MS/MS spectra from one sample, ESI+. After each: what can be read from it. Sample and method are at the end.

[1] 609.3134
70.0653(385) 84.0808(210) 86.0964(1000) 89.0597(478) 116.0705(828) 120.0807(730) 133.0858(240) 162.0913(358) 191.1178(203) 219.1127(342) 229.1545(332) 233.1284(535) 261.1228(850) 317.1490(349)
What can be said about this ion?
By mass alone: 133.0858 C6H13O3+, 120.0807 C8H10N+, 116.0705 C5H10NO2+, 89.0597 C4H9O2+, 86.0964 C5H12N+, 84.0808 C5H10N+, 70.0653 C4H8N+. Commonly read as 133.0858 (polyethylene glycol unit), 120.0807 (phenylalanine immonium), 89.0597 (polyethylene glycol unit), though other structures fit. Elutes at 210 s.

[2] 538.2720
73.0285(289) [C3H5O2+] 80.0544(191) 84.0807(178) [C5H10N+] 86.0964(245) [C5H12N+] 87.0440(178) [C4H7O2+] 89.0596(1000) [C4H9O2+] 102.0674(170) 116.0704(731) [C5H10NO2+] 120.0806(697) [C8H10N+] 133.0857(434) [C6H13O3+] 162.0912(666) [C10H12NO+] 233.1647(164) [C14H21N2O+] 275.1747(530) [C16H23N2O2+] 303.1693(300) [C17H23N2O3+]
Annotation?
Likely formula C26H39N3O9 ([M+H]+, ion C26H40N3O9+). Class: Carboxylic acids and derivatives. Confidence 0.80. Elutes at 218 s.
Ranked candidates for C26H39N3O9 [M+H]+: CC(C)CC(NC(=O)C(Cc1ccccc1)NCC(=O)C(O)C(O)C(O)CO)C(=O)N1CCCC1C(=O)O (in silico) 0.12 | CC(C)CC(NC(=O)C(Cc1ccccc1)NC1OC(CO)C(O)C(O)C1O)C(=O)N1CCCC1C(=O)O (in silico) 0.03 | none of these 0.85

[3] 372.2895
70.0654(353) [C4H8N+] 72.0810(204) [C4H10N+] 84.0808(311) [C5H10N+] 86.0964(1000) [C5H12N+] 89.0596(385) 95.0854(218) [C7H11+] 107.0854(303) [C8H11+] 133.1011(229) [C10H13+] 145.1010(226) [C11H13+] 147.1167(256) [C11H15+] 159.1167(217) [C12H15+] 199.1799(204) 337.2516(232) [C24H33O+ loss of H2O + NH3] 355.2628(522) [C24H35O2+ loss of NH3]
Best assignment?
Tentative composition C24H38NO2+. Class: Steroids and steroid derivatives. Confidence 0.80. Elutes at 234 s.
Ranked candidates for C24H37NO2 [M+H]+: CCN(C=C1CC2C3CC=C4CC(O)CCC4(C)C3CCC2(C)C1=O)CC 0.21 | Buxtamine, C=C1C(NC)CCC23CC24CCC2(C)C(C(C)=O)C(O)CC2(C)C4CCC13 0.14 | CC12CCC(O)CC1=CCC1C2CCC2(C)C(CC3CCCN3)=C(O)CC12 0.04 | CC12CCC(O)CC1=CC(O)C1C2CCC2(C)C(C3CCCCN3)=CCC12 0.04 | none of these 0.57

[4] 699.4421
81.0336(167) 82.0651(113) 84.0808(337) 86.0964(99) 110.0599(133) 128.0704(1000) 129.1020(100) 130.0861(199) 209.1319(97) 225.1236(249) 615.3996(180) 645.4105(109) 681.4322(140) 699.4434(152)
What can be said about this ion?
Neutral losses: H2O to 681.4322, 3 H2O to 645.4105. By mass alone: 130.0861 C6H12NO2+, 129.1020 C6H13N2O+, 128.0704 C6H10NO2+, 110.0599 C6H8NO+, 86.0964 C5H12N+, 84.0808 C5H10N+, 82.0651 C5H8N+, 81.0336 C5H5O+. Commonly read as 84.0808 (lysine or pipecolate immonium), though other structures fit. Tentative formulas, best first: C36H63N2O11+, score 0.43. Elutes at 248 s.

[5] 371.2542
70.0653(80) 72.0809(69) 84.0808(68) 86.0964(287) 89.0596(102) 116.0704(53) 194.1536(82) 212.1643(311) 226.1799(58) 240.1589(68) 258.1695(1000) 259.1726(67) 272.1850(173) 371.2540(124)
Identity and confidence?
Tentative formulas, best first: C19H35N2O5+, score 0.87. The first would be C19H34N2O5 as [M+H]+. If C19H35N2O5+: main product ions: 272.1850 C14H26NO4+, 258.1695 C13H24NO4+, 240.1589 C13H22NO3+, 226.1799 C13H24NO2+, 212.1643 C12H22NO2+, 194.1536 C12H20NO+, 116.0704 C5H10NO2+, 86.0964 C5H12N+, 84.0808 C5H10N+, 72.0809 C4H10N+, 70.0653 C4H8N+. Elutes at 220 s.

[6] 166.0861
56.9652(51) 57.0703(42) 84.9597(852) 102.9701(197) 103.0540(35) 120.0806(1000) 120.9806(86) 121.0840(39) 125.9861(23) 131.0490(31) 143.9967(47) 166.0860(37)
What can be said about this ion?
Likely formula C9H11NO2 ([M+H]+, ion C9H12NO2+). Much of the strong signal is not assigned to this ion. Elutes at 240 s.

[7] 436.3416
70.0653(356) [C4H8N+] 72.0810(1000) [C4H10N+] 84.0808(330) [C5H10N+] 86.0964(543) [C5H12N+] 89.0596(259) 116.0705(299) [C5H10NO2+] 120.0807(219) [C8H10N+] 181.0964(231) 204.1381(363) [C13H18NO+] 222.1488(750) [C13H20NO2+] 223.1518(208) 382.3104(216) [C26H40NO+ loss of 3 H2O] 400.3206(192) [C26H42NO2+ loss of 2 H2O] 418.3314(291) [C26H44NO3+ loss of H2O]
What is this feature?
Likely formula C26H45NO4 ([M+H]+, ion C26H46NO4+). Confidence 0.81. Elutes at 224 s.
Ranked candidates for C26H45NO4 [M+H]+: C=CCCCCCCCC(=O)N(C(=O)CCCCCCCC=C)C(C(=O)O)C(C)CC (in silico) 0.05 | CCCCCCCCCCCCCCCCCNC(Cc1ccc(O)c(O)c1)C(=O)O 0.04 | CCCCCc1cc(C)c(CCCCCCCCCCC(=O)NC(C(=O)O)C(C)C)o1 (in silico) 0.03 | none of these 0.88

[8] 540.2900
70.0653(89) [C4H8N+] 72.0810(125) [C4H10N+] 86.0964(925) [C5H12N+] 116.0705(109) [C5H10NO2+] 120.0806(1000) [C8H10N+] 162.0912(399) [C10H12NO+] 166.0860(86) [C9H12NO2+] 183.1126(120) [C9H15N2O2+] 211.1075(88) [C10H15N2O3+] 228.1340(278) [C10H18N3O3+] 233.1647(124) [C14H21N2O+] 275.1746(214) [C16H23N2O2+] 303.1693(86) [C17H23N2O3+] 313.1532(136) [C15H23NO6+•]
Annotation?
Tentative composition C26H42N3O9+. Confidence 0.69. Elutes at 222 s.

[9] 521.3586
70.0653(278) [C4H8N+] 86.0964(1000) [C5H12N+] 115.0865(775) [C5H11N2O+] 116.0705(149) [C5H10NO2+] 128.1068(855) [C7H14NO+] 129.1104(93) 199.1802(187) [C11H23N2O+] 212.1279(122) [C11H18NO3+] 227.1753(124) [C12H23N2O2+] 241.1908(398) [C13H25N2O2+] 242.1941(95) 245.1856(146) [C12H25N2O3+] 269.1855(184) [C14H25N2O3+] 521.3615(389) [C29H49N2O6+ (precursor)]
What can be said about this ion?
Tentative composition C29H49N2O6+. This scan alone may not settle the call. Confidence 0.77. Elutes at 229 s.

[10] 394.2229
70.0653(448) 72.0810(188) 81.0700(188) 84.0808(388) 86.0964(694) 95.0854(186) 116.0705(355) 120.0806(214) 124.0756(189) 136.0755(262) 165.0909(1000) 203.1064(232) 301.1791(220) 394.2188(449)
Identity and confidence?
Tentative formulas, best first: C21H32NO6+, score 0.60. If C21H32NO6+: fragments: 301.1791 C19H25O3+, 203.1064 C13H15O2+, 165.0909 C10H13O2+, 95.0854 C7H11+, 81.0700 C6H9+. Elutes at 258 s.

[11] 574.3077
70.0654(660) [C4H8N+] 72.0810(422) [C4H10N+] 84.0808(310) [C5H10N+] 86.0964(1000) [C5H12N+] 89.0597(215) [C4H9O2+] 110.0964(256) [C7H12N+] 116.0705(247) [C5H10NO2+] 120.0807(396) [C8H10N+] 124.0756(372) [C7H10NO+] 138.0912(387) [C8H12NO+] 145.0429(431) 215.1392(276) [C10H19N2O3+] 219.1128(243) [C12H15N2O2+] 301.1529(173)
Best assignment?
Tentative composition C25H44N5O10+. This spectrum alone may not be enough to confirm it. Confidence 0.63. Elutes at 218 s.

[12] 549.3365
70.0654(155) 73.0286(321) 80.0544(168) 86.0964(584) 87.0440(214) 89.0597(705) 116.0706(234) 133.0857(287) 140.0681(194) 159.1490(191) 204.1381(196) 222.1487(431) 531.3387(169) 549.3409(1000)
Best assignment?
By mass alone: 159.1490 C8H19N2O+, 133.0857 C6H13O3+, 116.0706 C5H10NO2+, 89.0597 C4H9O2+, 87.0440 C4H7O2+, 86.0964 C5H12N+, 73.0286 C3H5O2+, 70.0654 C4H8N+. Commonly read as 133.0857 (polyethylene glycol unit), 89.0597 (polyethylene glycol unit), 86.0964 (leucine or isoleucine immonium), though other structures fit. Elutes at 255 s.

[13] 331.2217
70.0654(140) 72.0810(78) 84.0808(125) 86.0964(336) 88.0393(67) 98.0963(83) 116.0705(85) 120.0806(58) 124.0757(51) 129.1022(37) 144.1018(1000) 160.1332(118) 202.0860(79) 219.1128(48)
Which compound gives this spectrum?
By mass alone: 160.1332 C8H18NO2+, 144.1018 C7H14NO2+, 124.0757 C7H10NO+, 120.0806 C8H10N+, 116.0705 C5H10NO2+, 98.0963 C6H12N+, 88.0393 C3H6NO2+, 86.0964 C5H12N+, 84.0808 C5H10N+, 72.0810 C4H10N+, 70.0654 C4H8N+. Commonly read as 86.0964 (leucine or isoleucine immonium), though other structures fit. Tentative formulas, best first: C16H31N2O5+, score 0.31. Elutes at 216 s.

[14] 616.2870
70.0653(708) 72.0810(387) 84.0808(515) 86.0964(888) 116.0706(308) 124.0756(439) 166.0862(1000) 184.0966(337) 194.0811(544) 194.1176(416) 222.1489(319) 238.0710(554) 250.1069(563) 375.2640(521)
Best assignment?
By mass alone: 124.0756 C7H10NO+, 116.0706 C5H10NO2+, 86.0964 C5H12N+, 84.0808 C5H10N+, 72.0810 C4H10N+, 70.0653 C4H8N+. Commonly read as 86.0964 (leucine or isoleucine immonium), 84.0808 (lysine or pipecolate immonium), 70.0653 (proline immonium), though other structures fit. Tentative formulas, best first: C29H47NO11P+, score 0.36. Elutes at 213 s.

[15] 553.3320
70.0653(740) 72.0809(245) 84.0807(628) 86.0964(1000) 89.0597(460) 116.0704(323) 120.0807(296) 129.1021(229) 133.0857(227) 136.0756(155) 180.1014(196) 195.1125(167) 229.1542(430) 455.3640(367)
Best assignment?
By mass alone: 136.0756 C8H10NO+, 133.0857 C6H13O3+, 129.1021 C6H13N2O+, 120.0807 C8H10N+, 116.0704 C5H10NO2+, 89.0597 C4H9O2+, 86.0964 C5H12N+, 84.0807 C5H10N+, 72.0809 C4H10N+, 70.0653 C4H8N+. Commonly read as 136.0756 (tyrosine immonium), 133.0857 (polyethylene glycol unit), 120.0807 (phenylalanine immonium), though other structures fit. Tentative formulas, best first: C25H49N2O11+, score 0.30. Elutes at 228 s.

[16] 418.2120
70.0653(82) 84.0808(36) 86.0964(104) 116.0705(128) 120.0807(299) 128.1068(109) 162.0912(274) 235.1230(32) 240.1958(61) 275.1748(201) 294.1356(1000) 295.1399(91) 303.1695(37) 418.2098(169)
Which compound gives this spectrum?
Tentative formulas, best first: C25H28N3O3+, score 0.58. The first would be C25H27N3O3 as [M+H]+. If C25H28N3O3+: fragment formulas: 275.1748 C16H23N2O2+, 162.0912 C10H12NO+, 128.1068 C7H14NO+, 120.0807 C8H10N+, 116.0705 C5H10NO2+, 86.0964 C5H12N+, 70.0653 C4H8N+. Elutes at 231 s.

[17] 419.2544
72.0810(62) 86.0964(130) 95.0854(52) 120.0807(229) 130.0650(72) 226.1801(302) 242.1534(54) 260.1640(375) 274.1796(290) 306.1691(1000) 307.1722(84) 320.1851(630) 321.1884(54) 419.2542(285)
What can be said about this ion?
Tentative formulas, best first: C23H35N2O5+, score 0.71. The first would be C23H34N2O5 as [M+H]+. If C23H35N2O5+: peaks explained: 320.1851 C18H26NO4+, 306.1691 C17H24NO4+, 274.1796 C17H24NO2+, 260.1640 C16H22NO2+, 242.1534 C16H20NO+, 226.1801 C13H24NO2+, 130.0650 C9H8N+, 120.0807 C8H10N+, 95.0854 C7H11+, 86.0964 C5H12N+, 72.0810 C4H10N+. Elutes at 240 s.

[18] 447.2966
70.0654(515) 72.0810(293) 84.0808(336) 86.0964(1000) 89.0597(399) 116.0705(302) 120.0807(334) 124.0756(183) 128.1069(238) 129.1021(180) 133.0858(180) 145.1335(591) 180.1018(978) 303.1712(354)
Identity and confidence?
By mass alone: 145.1335 C7H17N2O+, 133.0858 C6H13O3+, 129.1021 C6H13N2O+, 128.1069 C7H14NO+, 124.0756 C7H10NO+, 120.0807 C8H10N+, 116.0705 C5H10NO2+, 89.0597 C4H9O2+, 86.0964 C5H12N+, 84.0808 C5H10N+, 72.0810 C4H10N+, 70.0654 C4H8N+. Commonly read as 133.0858 (polyethylene glycol unit), 120.0807 (phenylalanine immonium), 89.0597 (polyethylene glycol unit), though other structures fit. Elutes at 210 s.

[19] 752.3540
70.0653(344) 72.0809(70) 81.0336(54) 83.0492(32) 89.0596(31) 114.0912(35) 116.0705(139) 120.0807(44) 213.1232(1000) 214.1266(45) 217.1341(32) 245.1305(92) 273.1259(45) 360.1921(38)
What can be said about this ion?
By mass alone: 116.0705 C5H10NO2+, 81.0336 C5H5O+, 72.0809 C4H10N+, 70.0653 C4H8N+. Commonly read as 70.0653 (proline immonium), though other structures fit. Elutes at 239 s.

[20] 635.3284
70.0654(363) [C4H8N+] 72.0810(39) 84.0809(65) [C5H10N+] 86.0964(217) [C5H12N+] 89.0596(132) [C4H9O2+] 116.0705(153) [C5H10NO2+] 120.0808(64) [C8H10N+] 128.1068(84) [C7H14NO+] 133.0858(69) [C6H13O3+] 180.1018(60) [C10H14NO2+] 213.1232(1000) [C10H17N2O3+] 214.1266(62) 275.1747(46) [C16H23N2O2+] 303.1696(41) [C17H23N2O3+]
Best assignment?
Tentative composition C31H47N4O10+. Confidence 0.56. Elutes at 232 s.
Ranked candidates for C31H46N4O10 [M+H]+: CCC(C)C(N)C(=O)NC(Cc1ccccc1)C(=O)N1CCCC1C(=O)N1CCCC1C(=O)OC1OC(CO)C(O)C(O)C1O (in silico) 0.11 | none of these 0.89

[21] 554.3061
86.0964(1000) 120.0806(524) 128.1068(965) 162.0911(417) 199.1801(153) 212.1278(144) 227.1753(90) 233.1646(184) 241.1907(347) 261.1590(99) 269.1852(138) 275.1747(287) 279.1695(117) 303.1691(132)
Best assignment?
By mass alone: 120.0806 C8H10N+, 86.0964 C5H12N+. Commonly read as 120.0806 (phenylalanine immonium), 86.0964 (leucine or isoleucine immonium), though other structures fit. Tentative formulas, best first: C27H44N3O9+, score 0.09. Elutes at 245 s.

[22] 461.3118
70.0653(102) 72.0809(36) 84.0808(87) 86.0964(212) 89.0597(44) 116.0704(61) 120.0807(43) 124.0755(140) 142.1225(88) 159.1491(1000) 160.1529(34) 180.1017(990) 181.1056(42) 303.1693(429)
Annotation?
By mass alone: 159.1491 C8H19N2O+, 142.1225 C8H16NO+, 124.0755 C7H10NO+, 116.0704 C5H10NO2+, 86.0964 C5H12N+, 84.0808 C5H10N+, 70.0653 C4H8N+. Commonly read as 86.0964 (leucine or isoleucine immonium), though other structures fit. Tentative formulas, best first: C25H41N4O4+, score 0.29. Elutes at 215 s.

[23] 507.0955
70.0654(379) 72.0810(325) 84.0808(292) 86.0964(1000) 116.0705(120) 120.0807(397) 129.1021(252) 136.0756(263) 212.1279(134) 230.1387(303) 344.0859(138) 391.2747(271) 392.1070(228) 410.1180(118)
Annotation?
By mass alone: 136.0756 C8H10NO+, 129.1021 C6H13N2O+, 120.0807 C8H10N+, 116.0705 C5H10NO2+, 86.0964 C5H12N+, 84.0808 C5H10N+, 72.0810 C4H10N+, 70.0654 C4H8N+. Commonly read as 136.0756 (tyrosine immonium), 120.0807 (phenylalanine immonium), 86.0964 (leucine or isoleucine immonium), though other structures fit. Elutes at 211 s.

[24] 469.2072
70.0653(123) [C4H8N+] 84.0807(116) [C5H10N+] 86.0964(217) [C5H12N+] 110.0711(122) [C5H8N3+] 116.0705(67) [C5H10NO2+] 156.0767(74) [C6H10N3O2+] 165.0908(59) [C10H13O2+] 198.1125(57) [C10H16NO3+] 243.0872(679) 244.0926(62) 344.1716(90) 345.1434(562) [C18H21N2O5+ loss of C6H8N2O] 378.1531(1000) [C17H22N4O6+•] 379.1562(83)
Identity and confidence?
Tentative composition C24H29N4O6+. Confidence 0.57. Elutes at 238 s.

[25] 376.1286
70.0654(204) [C4H8N+] 84.0808(182) [C5H10N+] 86.0964(327) 116.0705(149) [C5H10NO2+] 120.0807(136) [C8H10N+] 124.0756(118) [C7H10NO+] 173.1325(87) 185.0708(745) [C11H9N2O+ loss of C10H9NO3] 213.0657(1000) [C12H9N2O2+ loss of C9H9NO2] 219.1378(134) 237.1479(98) 255.1589(183) 330.1227(225) [C20H16N3O2+ loss of CH2O2] 376.1298(204) [C21H18N3O4+ (precursor)]
Best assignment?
Likely formula C21H17N3O4 ([M+H]+, ion C21H18N3O4+). Confidence 0.77. Elutes at 242 s.

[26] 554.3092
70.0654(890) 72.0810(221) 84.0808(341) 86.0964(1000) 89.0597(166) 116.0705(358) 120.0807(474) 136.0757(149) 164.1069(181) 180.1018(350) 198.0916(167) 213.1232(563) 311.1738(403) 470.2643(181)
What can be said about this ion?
By mass alone: 164.1069 C10H14NO+, 136.0757 C8H10NO+, 120.0807 C8H10N+, 116.0705 C5H10NO2+, 89.0597 C4H9O2+, 86.0964 C5H12N+, 84.0808 C5H10N+, 72.0810 C4H10N+, 70.0654 C4H8N+. Commonly read as 120.0807 (phenylalanine immonium), 89.0597 (polyethylene glycol unit), 86.0964 (leucine or isoleucine immonium), though other structures fit. Elutes at 210 s.

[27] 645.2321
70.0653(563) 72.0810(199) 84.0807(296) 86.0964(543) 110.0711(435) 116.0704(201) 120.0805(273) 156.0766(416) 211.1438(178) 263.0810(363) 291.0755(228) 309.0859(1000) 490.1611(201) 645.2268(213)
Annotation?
By mass alone: 156.0766 C6H10N3O2+, 120.0805 C8H10N+, 116.0704 C5H10NO2+, 110.0711 C5H8N3+, 86.0964 C5H12N+, 84.0807 C5H10N+, 72.0810 C4H10N+, 70.0653 C4H8N+. Commonly read as 120.0805 (phenylalanine immonium), 110.0711 (histidine immonium), 86.0964 (leucine or isoleucine immonium), though other structures fit. Elutes at 219 s.

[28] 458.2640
70.0653(119) [C4H8N+] 72.0809(91) [C4H10N+] 84.0808(125) [C5H10N+] 86.0964(286) [C5H12N+] 89.0596(156) 130.0650(99) [C9H8N+] 144.0442(164) [C9H6NO+] 144.0806(89) [C10H10N+] 188.0703(243) [C11H10NO2+] 208.1694(163) [C13H22NO+] 226.1801(1000) [C13H24NO2+] 328.1536(103) [C19H22NO4+ loss of C6H14N2O] 345.1802(169) [C19H25N2O4+ loss of C6H11NO] 458.2657(438) [C25H36N3O5+ (precursor)]
What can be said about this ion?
Tentative composition C25H36N3O5+. Confidence 0.77. Elutes at 234 s.

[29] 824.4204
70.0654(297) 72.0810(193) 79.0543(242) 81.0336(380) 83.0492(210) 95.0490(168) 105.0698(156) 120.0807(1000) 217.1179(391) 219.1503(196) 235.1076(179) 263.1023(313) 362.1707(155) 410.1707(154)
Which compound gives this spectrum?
By mass alone: 120.0807 C8H10N+, 105.0698 C8H9+, 95.0490 C6H7O+, 83.0492 C5H7O+, 81.0336 C5H5O+, 79.0543 C6H7+, 72.0810 C4H10N+, 70.0654 C4H8N+. Commonly read as 120.0807 (phenylalanine immonium), 70.0654 (proline immonium), though other structures fit. Elutes at 223 s.

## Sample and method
Organism or sample type: Homo sapiens
Acquired on: Q Exactive
Study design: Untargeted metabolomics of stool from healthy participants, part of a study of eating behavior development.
Extract: ethanol-water (9:1)
Material: stool
Method: C18 RP-UHPLC, Q Exactive, positive mode
Clinical group: healthy
Data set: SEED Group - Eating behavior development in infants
